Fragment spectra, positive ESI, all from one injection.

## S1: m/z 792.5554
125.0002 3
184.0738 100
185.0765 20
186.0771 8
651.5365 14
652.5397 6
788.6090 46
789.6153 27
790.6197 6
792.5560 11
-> Ion formula C45H79NO8P+; adduct and structure open. Likely class: Glycerophospholipids. This scan alone may not settle the call. (p = 0.96). Eluted at 748 s.
Peak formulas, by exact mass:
792.5560 = C45H79NO8P+ (precursor)
651.5365 = C43H71O4+ (loss of C2H8NO4P)

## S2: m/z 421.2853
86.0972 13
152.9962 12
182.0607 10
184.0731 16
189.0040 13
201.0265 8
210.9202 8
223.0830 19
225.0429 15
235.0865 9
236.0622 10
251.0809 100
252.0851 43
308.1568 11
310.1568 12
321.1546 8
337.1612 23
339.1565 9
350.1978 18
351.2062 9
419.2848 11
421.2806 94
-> Likely formula C27H36N2O2 ([M+H]+, ion C27H37N2O2+). Eluted at 749 s.

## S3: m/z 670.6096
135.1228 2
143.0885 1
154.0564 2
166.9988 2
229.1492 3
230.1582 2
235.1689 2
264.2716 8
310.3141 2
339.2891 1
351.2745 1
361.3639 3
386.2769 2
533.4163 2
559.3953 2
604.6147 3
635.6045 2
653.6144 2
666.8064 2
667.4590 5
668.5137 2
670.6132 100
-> Ion formula C42H81NNaO3+; adduct and structure open. Another ion of the same compound would help confirm this. Eluted at 770 s.

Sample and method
Instrument: maXis
Run type: pooled QC
Dataset: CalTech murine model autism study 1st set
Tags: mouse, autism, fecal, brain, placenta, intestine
